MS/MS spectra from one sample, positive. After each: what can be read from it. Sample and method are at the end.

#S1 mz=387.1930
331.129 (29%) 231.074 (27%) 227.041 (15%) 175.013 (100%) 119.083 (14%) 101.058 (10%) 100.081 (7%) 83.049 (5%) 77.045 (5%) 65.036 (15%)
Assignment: Best ion formula, uncertain: C21H27N2O5+. A better scan would help confirm this. tR 1519 s.
Fragment ions: 331.129 C17H19N2O5+; 231.074 C12H11N2O3+; 101.058 C5H9O2+; 83.049 C5H7O+

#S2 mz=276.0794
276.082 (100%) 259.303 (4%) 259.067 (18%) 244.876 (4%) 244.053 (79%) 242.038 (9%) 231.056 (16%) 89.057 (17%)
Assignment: [M+H]+ of C13H13N3O2S; probably Collismycin A, COc1cc(-c2ccccn2)nc(C=NO)c1SC or a near isomer. tR 1495 s.
Fragment ions: 276.082 precursor; 244.053 C12H10N3OS+; 242.038 C12H8N3OS+; 231.056 C12H11N2OS+
Ranked candidates for C13H13N3O2S [M+H]+: Collismycin A, COc1cc(-c2ccccn2)nc(C=NO)c1SC 36%; not listed 64%

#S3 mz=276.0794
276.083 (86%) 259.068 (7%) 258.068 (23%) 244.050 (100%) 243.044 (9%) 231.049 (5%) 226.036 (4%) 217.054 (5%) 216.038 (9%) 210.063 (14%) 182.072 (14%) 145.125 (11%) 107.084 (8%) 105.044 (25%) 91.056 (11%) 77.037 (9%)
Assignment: Likely Collismycin A, COc1cc(-c2ccccn2)nc(C=NO)c1SC (C13H13N3O2S, [M+H]+). tR 1546 s.

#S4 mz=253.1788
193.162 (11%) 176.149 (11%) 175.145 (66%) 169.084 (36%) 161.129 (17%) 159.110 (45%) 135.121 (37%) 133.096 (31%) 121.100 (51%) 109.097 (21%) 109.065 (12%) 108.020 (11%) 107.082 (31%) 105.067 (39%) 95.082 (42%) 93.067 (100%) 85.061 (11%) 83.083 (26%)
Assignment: Best ion formula, uncertain: C15H25O3+. Much of the strong signal is not assigned to this ion. tR 1480 s.

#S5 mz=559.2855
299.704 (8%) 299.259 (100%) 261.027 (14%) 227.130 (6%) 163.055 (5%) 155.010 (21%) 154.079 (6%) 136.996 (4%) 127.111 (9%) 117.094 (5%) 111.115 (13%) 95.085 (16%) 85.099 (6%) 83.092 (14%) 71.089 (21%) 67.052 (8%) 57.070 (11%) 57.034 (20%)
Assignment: C24H48O12P+; most likely C24H47O12P as [M+H]+. No structure assigned. Likely class: Glycerophospholipids. A better scan would help confirm this. tR 1505 s.
Fragment ions: 299.259 C18H35O3+; 227.130 C12H19O4+; 163.055 C13H7+; 155.010 C3H8O5P+; 127.111 C8H15O+; 95.085 C7H11+; 57.070 C4H9+; 57.034 C3H5O+

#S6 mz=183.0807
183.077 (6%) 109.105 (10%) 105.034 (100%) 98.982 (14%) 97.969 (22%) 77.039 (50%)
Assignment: Likely Benzophenone, O=C(c1ccccc1)c1ccccc1 (C13H10O, [M+H]+). Likely class: Benzene and substituted derivatives. tR 1492 s.
Fragment ions: 105.034 C7H5O+ benzoyl; 77.039 C6H5+ phenyl
Ranked candidates for C13H10O [M+H]+: Benzophenone, O=C(c1ccccc1)c1ccccc1 83%; not listed 17%

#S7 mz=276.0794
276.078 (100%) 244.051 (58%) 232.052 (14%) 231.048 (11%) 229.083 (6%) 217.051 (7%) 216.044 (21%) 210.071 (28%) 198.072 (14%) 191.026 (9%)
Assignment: Likely Collismycin A, COc1cc(-c2ccccn2)nc(C=NO)c1SC (C13H13N3O2S, [M+H]+). tR 1490 s.
Fragment ions: 276.078 precursor; 244.051 C12H10N3OS+; 232.052 C11H10N3OS+; 191.026 C9H7N2OS+
Ranked candidates for C13H13N3O2S [M+H]+: Collismycin A, COc1cc(-c2ccccn2)nc(C=NO)c1SC 83%; not listed 17%

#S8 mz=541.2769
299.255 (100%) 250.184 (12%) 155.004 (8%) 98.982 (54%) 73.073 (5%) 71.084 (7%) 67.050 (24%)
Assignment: Best ion formula, uncertain: C24H46O11P+. Another ion of the same compound would help confirm this. tR 1495 s.
Fragment ions: 299.255 C18H35O3+; 98.982 H4O4P+; 71.084 C5H11+

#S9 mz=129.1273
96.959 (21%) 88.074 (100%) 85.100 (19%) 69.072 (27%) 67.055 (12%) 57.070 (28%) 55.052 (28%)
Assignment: Ion formula C8H17O+; adduct and structure open. A better scan would help confirm this. Much of the strong signal is not assigned to this ion. tR 1514 s.

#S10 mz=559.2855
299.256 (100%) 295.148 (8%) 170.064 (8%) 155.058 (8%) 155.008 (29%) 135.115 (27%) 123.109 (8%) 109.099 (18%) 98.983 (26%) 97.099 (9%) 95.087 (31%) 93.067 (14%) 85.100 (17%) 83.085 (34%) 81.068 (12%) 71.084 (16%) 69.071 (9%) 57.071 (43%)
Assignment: C24H48O12P+; most likely C24H47O12P as [M+H]+. No structure assigned. Likely class: Glycerophospholipids. tR 1507 s.
Fragment ions: 299.256 C18H35O3+; 135.115 C10H15+; 98.983 H4O4P+; 95.087 C7H11+; 85.100 C6H13+; 83.085 C6H11+; 71.084 C5H11+; 69.071 C5H9+; 57.071 C4H9+

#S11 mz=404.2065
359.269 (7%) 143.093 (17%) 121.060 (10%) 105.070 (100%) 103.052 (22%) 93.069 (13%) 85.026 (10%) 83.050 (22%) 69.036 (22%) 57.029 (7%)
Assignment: C22H30NO6+; most likely C22H26O6 as [M+NH4]+. No structure assigned. A better scan would help confirm this. tR 1459 s.
Fragment ions: 105.070 C8H9+; 93.069 C7H9+; 83.050 C5H7O+
Ranked candidates for C22H26O6 [M+NH4]+: Cc1ccc(C2OC3COC(c4ccc(C)cc4)OC3C(C(O)CO)O2)cc1 28%; Cc1ccc(C2OCC(C3OC(c4ccc(C)cc4)OC3C(O)CO)O2)cc1 9%; Cc1ccc(C2OCC(C(O)C(O)C3COC(c4ccc(C)cc4)O3)O2)cc1 8%; Cc1ccc(COC2OC3COC(c4ccc(C)cc4)OC3C(O)C2O)cc1 6%; CC1(c2ccccc2)OC2COC(C)(c3ccccc3)OC2C(C(O)CO)O1 4%; not listed 45%

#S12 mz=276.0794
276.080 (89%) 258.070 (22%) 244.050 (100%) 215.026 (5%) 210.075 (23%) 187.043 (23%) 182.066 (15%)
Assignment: Best ion formula, uncertain: C13H14N3O2S+. Much of the strong signal is not assigned to this ion. tR 1463 s.

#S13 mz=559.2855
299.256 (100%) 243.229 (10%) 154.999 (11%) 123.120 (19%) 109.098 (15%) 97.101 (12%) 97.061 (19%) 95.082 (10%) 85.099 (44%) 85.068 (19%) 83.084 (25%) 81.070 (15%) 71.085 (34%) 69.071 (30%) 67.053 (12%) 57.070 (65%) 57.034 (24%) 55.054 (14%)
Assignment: A weak lead: LPI 15:0, C24H47O12P, [M+H]+. tR 1493 s.
Fragment ions: 299.256 C18H35O3+; 243.229 C15H31O2+; 97.101 C7H13+; 85.099 C6H13+; 83.084 C6H11+; 81.070 C6H9+; 71.085 C5H11+; 69.071 C5H9+; 67.053 C5H7+; 57.070 C4H9+; 57.034 C3H5O+; 55.054 C4H7+

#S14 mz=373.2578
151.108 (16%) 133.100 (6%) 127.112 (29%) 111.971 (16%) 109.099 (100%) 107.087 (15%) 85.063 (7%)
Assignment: Best ion formula, uncertain: C20H37O6+. tR 1479 s.
Fragment ions: 133.100 C10H13+; 127.112 C8H15O+; 109.099 C8H13+; 107.087 C8H11+; 85.063 C5H9O+

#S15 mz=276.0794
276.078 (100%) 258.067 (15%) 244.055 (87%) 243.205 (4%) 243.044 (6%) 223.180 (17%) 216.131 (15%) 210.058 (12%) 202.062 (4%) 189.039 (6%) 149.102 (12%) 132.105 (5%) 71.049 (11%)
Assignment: Likely Collismycin A, COc1cc(-c2ccccn2)nc(C=NO)c1SC (C13H13N3O2S, [M+H]+). A better scan would help confirm this. tR 1518 s.
Fragment ions: 276.078 precursor; 258.067 C13H12N3OS+; 244.055 C12H10N3OS+; 210.058 C10H12NO2S+; 71.049 C4H7O+
Ranked candidates for C13H13N3O2S [M+H]+: Collismycin A, COc1cc(-c2ccccn2)nc(C=NO)c1SC 75%; not listed 25%

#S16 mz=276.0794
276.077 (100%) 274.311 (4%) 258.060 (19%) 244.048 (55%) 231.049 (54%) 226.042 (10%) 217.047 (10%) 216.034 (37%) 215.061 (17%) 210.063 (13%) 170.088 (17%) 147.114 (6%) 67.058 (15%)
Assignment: Best ion formula, uncertain: C13H14N3O2S+. tR 1508 s.

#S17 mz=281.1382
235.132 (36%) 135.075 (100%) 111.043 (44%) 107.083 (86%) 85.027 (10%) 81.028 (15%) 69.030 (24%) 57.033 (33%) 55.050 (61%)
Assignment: Best ion formula, uncertain: C15H21O5+. A better scan would help confirm this. Much of the strong signal is not assigned to this ion. tR 1544 s.

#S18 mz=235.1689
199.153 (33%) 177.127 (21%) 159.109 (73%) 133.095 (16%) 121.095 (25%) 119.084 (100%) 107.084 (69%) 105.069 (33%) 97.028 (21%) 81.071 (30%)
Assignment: Best ion formula, uncertain: C15H23O2+. tR 1469 s.
Fragment ions: 177.127 C12H17O+; 119.084 C9H11+; 107.084 C8H11+; 105.069 C8H9+; 97.028 C5H5O2+; 81.071 C6H9+
Ranked candidates for C15H22O2 [M+H]+: Peribysin D, CC1CCCC2CC3OCC4=C3C(OC4)C12C 10%; not listed 90%

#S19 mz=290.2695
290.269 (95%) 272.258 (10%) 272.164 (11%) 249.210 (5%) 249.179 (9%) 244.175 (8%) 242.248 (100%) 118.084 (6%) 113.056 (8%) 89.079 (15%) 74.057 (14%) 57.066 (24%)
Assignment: Best ion formula, uncertain: C16H36NO3+. tR 1548 s.
Fragment ions: 290.269 precursor; 272.258 C16H34NO2+; 242.248 C15H32NO+

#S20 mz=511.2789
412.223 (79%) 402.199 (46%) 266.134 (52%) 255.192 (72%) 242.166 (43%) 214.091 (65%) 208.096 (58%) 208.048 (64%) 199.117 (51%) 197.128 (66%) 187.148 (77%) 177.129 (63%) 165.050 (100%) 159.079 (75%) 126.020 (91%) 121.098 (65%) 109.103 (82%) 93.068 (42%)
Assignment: Formula: undetermined. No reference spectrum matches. tR 1541 s.

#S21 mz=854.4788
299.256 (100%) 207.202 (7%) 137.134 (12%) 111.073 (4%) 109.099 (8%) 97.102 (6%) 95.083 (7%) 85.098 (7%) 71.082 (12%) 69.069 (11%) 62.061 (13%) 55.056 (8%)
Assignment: Fragments with one fitting formula: 97.102 C7H13+, 69.069 C5H9+, 62.061 C2H8NO+, 55.056 C4H7+. Formula: undetermined. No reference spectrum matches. tR 1545 s.

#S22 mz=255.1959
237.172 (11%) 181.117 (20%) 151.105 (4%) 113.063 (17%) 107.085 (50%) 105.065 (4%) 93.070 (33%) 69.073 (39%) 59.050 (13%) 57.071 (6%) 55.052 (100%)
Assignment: Best ion formula, uncertain: C15H27O3+. tR 1503 s.
Fragment ions: 107.085 C8H11+; 93.070 C7H9+; 59.050 C3H7O+; 57.071 C4H9+; 55.052 C4H7+
Ranked candidates for C15H28O4 [M+H-H2O]+: Pentadecanedioic acid, O=C(O)CCCCCCCCCCCCCC(=O)O 16%; 14-methoxy-14-oxotetradecanoic acid, COC(=O)CCCCCCCCCCCCC(=O)O 6%; not listed 78%

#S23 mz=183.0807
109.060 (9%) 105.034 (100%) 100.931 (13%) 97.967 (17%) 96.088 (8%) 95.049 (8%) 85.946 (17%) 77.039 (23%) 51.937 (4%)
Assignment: Tentatively Benzophenone, O=C(c1ccccc1)c1ccccc1 (C13H10O, [M+H]+). Likely class: Benzene and substituted derivatives. A better scan would help confirm this. tR 1481 s.
Fragment ions: 105.034 C7H5O+; 95.049 C6H7O+; 77.039 C6H5+
Ranked candidates for C13H10O [M+H]+: Benzophenone, O=C(c1ccccc1)c1ccccc1 68%; 1-phenylhepta-2,4-diyn-1-one, CCC#CC#CC(=O)c1ccccc1 6%; 2-cyclopenta-2,4-dien-1-ylidene-1-phenylethanone, O=C(C=C1C=CC=C1)c1ccccc1 4%; C=C1C=CC=C1C(=O)c1ccccc1 (in silico) 3%; not listed 19%

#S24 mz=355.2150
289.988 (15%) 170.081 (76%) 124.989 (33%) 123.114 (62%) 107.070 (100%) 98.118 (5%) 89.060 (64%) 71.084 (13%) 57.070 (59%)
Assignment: Tentatively 2-(2-dodecoxyethoxy)ethyl hydrogen sulfate, CCCCCCCCCCCCOCCOCCOS(=O)(=O)O or a related isomer (C16H34O6S, [M+H]+). tR 1547 s.
Fragment ions: 107.070 C4H11O3+; 89.060 C4H9O2+; 71.084 C5H11+; 57.070 C4H9+
Ranked candidates for C16H34O6S [M+H]+: 2-(2-dodecoxyethoxy)ethyl hydrogen sulfate, CCCCCCCCCCCCOCCOCCOS(=O)(=O)O 59%; not listed 41%

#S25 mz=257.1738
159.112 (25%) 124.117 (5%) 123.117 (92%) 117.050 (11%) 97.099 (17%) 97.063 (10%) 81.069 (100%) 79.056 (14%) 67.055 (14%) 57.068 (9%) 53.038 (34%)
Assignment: Best ion formula, uncertain: C14H25O4+. A better scan would help confirm this. tR 1511 s.
Fragment ions: 123.117 C9H15+; 97.099 C7H13+; 81.069 C6H9+; 79.056 C6H7+; 67.055 C5H7+; 53.038 C4H5+

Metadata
Organism or sample type: Streptomyces sp.
Mass spectrometer: 6530A Q-TOF LC/MS
Latitude and longitude as deposited: 26.59 N, 102.03 W
Dataset: Mexican Actinobacterial Isolates
